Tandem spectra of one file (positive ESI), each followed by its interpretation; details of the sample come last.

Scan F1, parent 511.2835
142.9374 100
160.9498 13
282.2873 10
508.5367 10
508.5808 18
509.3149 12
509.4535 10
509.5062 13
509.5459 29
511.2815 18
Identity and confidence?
No formula scored well. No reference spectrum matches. Elutes at 575 s.

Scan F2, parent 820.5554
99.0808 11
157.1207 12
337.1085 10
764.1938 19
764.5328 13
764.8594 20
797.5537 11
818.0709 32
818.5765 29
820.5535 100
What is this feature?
Fragments with one fitting formula: 99.0808 C6H11O+. No formula scored well. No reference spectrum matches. Elutes at 577 s.

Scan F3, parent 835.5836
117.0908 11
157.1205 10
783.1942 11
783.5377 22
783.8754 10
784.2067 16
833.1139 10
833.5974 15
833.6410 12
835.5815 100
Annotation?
Fragments with one fitting formula: 117.0908 C6H13O2+. No formula scored well. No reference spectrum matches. Elutes at 579 s.

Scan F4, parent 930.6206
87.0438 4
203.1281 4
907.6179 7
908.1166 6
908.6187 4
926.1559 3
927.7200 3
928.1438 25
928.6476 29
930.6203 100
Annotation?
Fragments with one fitting formula: 87.0438 C4H7O2+. No formula scored well. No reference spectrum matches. Elutes at 581 s.

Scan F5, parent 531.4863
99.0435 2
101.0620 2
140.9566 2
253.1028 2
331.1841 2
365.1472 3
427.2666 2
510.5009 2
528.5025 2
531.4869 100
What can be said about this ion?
Best ion formula, uncertain: C32H64N2NaO2+. Another ion of the same compound would help confirm this. Elutes at 582 s.

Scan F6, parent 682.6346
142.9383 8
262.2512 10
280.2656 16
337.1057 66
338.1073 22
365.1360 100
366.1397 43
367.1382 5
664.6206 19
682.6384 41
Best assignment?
Ion formula C42H84NO5+; adduct and structure open. Elutes at 583 s.

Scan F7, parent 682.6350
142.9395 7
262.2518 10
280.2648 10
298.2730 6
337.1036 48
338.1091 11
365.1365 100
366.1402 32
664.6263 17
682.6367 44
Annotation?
Ion formula C42H84NO5+; adduct and structure open. Elutes at 584 s.

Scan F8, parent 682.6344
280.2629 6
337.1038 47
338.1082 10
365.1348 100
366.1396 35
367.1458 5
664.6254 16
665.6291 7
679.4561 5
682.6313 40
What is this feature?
Best ion formula, uncertain: C42H84NO5+. This scan alone may not settle the call. Elutes at 585 s.

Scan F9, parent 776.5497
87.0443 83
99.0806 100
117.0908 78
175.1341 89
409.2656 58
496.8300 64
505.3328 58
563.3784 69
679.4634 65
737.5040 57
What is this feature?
Fragments with one fitting formula: 117.0908 C6H13O2+, 99.0806 C6H11O+, 87.0443 C4H7O2+. No formula scored well. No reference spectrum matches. Elutes at 586 s.

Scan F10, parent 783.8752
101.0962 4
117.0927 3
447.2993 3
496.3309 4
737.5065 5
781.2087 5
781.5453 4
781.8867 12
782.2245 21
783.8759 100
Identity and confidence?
Fragments with one fitting formula: 101.0962 C6H13O+. No formula scored well. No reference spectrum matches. Elutes at 587 s.

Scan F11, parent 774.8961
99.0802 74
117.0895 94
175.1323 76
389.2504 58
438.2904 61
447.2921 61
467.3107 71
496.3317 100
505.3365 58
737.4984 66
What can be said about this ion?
Fragments with one fitting formula: 99.0802 C6H11O+. No formula scored well. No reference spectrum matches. Elutes at 588 s.

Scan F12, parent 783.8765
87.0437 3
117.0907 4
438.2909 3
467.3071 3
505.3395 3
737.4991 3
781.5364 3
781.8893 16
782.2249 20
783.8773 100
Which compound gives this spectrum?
Fragments with one fitting formula: 117.0907 C6H13O2+, 87.0437 C4H7O2+. No formula scored well. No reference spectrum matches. Elutes at 590 s.

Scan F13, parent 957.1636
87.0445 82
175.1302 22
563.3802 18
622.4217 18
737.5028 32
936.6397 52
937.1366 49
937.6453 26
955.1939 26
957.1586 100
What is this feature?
Fragments with one fitting formula: 87.0445 C4H7O2+. No formula scored well. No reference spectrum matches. Elutes at 591 s.

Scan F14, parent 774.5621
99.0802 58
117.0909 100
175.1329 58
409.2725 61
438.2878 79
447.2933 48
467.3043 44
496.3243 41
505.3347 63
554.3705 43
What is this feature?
Fragments with one fitting formula: 117.0909 C6H13O2+, 99.0802 C6H11O+. No formula scored well. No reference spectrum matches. Elutes at 592 s.

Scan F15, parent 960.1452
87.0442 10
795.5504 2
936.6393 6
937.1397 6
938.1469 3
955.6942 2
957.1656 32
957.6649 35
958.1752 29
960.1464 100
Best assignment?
Fragments with one fitting formula: 87.0442 C4H7O2+. No formula scored well. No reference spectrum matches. Elutes at 592 s.

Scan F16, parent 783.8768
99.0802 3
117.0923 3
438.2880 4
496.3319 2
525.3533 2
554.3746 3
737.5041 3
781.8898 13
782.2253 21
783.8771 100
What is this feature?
Fragments with one fitting formula: 99.0802 C6H11O+. No formula scored well. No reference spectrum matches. Elutes at 593 s.

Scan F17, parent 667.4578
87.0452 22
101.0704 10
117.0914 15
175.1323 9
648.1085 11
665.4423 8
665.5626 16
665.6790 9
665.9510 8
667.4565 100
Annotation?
Fragments with one fitting formula: 117.0914 C6H13O2+, 101.0704 C4H9N2O+. No formula scored well. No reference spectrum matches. Elutes at 593 s.

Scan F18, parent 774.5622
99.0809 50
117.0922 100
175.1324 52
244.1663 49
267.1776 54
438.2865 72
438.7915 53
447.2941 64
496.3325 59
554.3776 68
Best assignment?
Fragments with one fitting formula: 99.0809 C6H11O+. No formula scored well. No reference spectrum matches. Elutes at 594 s.

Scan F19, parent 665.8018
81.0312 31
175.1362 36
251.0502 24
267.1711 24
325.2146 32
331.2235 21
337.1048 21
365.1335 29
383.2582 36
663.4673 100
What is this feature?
Likely inorganic or metal-containing ion. This scan alone may not settle the call. (p = 0.73). Elutes at 595 s.

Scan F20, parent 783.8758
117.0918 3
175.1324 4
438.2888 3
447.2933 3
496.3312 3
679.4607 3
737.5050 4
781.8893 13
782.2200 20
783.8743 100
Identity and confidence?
No formula scored well. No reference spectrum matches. Elutes at 596 s.

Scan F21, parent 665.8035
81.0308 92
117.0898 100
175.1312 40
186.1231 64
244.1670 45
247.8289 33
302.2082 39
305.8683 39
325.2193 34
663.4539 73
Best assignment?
Likely inorganic or metal-containing ion. This scan alone may not settle the call. (p = 0.78). Elutes at 597 s.

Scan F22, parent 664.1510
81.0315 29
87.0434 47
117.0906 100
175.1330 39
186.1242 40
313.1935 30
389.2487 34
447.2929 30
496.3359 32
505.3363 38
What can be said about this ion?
Fragments with one fitting formula: 117.0906 C6H13O2+, 87.0434 C4H7O2+. Ranked ion formulas (unconfirmed): C24H35NNaO17S+ 0.08. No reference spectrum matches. Elutes at 601 s.

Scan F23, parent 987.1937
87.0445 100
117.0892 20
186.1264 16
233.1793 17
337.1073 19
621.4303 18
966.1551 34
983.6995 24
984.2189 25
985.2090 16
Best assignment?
Fragments with one fitting formula: 87.0445 C4H7O2+. No formula scored well. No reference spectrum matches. Elutes at 601 s.

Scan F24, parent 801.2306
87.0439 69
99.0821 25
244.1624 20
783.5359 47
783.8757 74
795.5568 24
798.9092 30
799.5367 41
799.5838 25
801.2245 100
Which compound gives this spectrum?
Fragments with one fitting formula: 87.0439 C4H7O2+. No formula scored well. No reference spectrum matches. Elutes at 606 s.

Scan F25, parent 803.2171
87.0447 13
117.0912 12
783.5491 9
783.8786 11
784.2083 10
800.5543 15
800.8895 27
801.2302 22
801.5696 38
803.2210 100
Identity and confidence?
Fragments with one fitting formula: 117.0912 C6H13O2+. No formula scored well. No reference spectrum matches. Elutes at 611 s.

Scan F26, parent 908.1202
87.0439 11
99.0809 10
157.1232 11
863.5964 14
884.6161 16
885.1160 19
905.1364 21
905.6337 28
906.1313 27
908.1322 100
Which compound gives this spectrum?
Fragments with one fitting formula: 99.0809 C6H11O+, 87.0439 C4H7O2+. No formula scored well. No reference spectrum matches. Elutes at 612 s.

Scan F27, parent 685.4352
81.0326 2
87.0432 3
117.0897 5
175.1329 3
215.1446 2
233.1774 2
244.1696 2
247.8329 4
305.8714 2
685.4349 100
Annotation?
Best ion formula, uncertain: C42H63NaO4P+. Another ion of the same compound would help confirm this. Elutes at 616 s.

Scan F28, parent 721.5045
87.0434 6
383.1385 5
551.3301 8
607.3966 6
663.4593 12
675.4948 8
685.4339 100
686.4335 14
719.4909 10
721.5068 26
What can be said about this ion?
Best ion formula, uncertain: C44H70N2O4P+. Another ion of the same compound would help confirm this. Some main peaks are unassigned, so the spectrum may be mixed. Elutes at 616 s.

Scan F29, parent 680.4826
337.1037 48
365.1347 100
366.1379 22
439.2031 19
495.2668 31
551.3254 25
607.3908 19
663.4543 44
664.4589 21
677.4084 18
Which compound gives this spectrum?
Best ion formula, uncertain: C42H67NO4P+. Elutes at 616 s.

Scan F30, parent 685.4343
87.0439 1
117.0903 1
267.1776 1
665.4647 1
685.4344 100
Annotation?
Best ion formula, uncertain: C42H63NaO4P+. Another ion of the same compound would help confirm this. Elutes at 617 s.

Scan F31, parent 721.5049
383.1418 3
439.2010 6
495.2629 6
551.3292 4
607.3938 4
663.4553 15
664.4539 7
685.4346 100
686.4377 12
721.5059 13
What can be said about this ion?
Best ion formula, uncertain: C44H70N2O4P+. Another ion of the same compound would help confirm this. Some main peaks are unassigned, so the spectrum may be mixed. Elutes at 618 s.

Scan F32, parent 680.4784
337.1003 21
365.1364 38
383.1408 18 C22H24O4P+
439.2021 38 C26H32O4P+
495.2645 59 C30H40O4P+
496.2669 19
551.3284 43 C34H48O4P+
607.3899 39 C38H56O4P+ loss of C4H11N
663.4539 100 C42H64O4P+ loss of NH3
664.4554 45
Annotation?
Likely Tris(2,4-di-tert-butylphenyl)phosphate, CC(C)(C)c1ccc(OP(=O)(Oc2ccc(C(C)(C)C)cc2C(C)(C)C)Oc2ccc(C(C)(C)C)cc2C(C)(C)C)c(C(C)(C)C)c1 (C42H63O4P, [M+NH4]+). Class: Organic phosphoric acids and derivatives. (p = 0.76). Elutes at 618 s.
Candidates for C42H63O4P [M+NH4]+, with the chance of each: 0.76 Tris(2,4-di-tert-butylphenyl)phosphate, CC(C)(C)c1ccc(OP(=O)(Oc2ccc(C(C)(C)C)cc2C(C)(C)C)Oc2ccc(C(C)(C)C)cc2C(C)(C)C)c(C(C)(C)C)c1 | 0.24 other

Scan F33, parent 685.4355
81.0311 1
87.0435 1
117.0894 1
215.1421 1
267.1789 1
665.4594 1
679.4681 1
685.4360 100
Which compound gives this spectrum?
Best ion formula, uncertain: C42H63NaO4P+. Another ion of the same compound would help confirm this. Elutes at 618 s.

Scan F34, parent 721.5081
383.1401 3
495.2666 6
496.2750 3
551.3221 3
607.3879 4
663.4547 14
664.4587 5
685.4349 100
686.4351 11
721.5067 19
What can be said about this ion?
Best ion formula, uncertain: C44H70N2O4P+. Another ion of the same compound would help confirm this. Some main peaks are unassigned, so the spectrum may be mixed. Elutes at 619 s.

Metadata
Source: Homo sapiens
Mass spectrometer: maXis
This injection: material: feces
Data set: Danone fermentation study
Tags: fecal, fermentation, fermented foods
MassIVE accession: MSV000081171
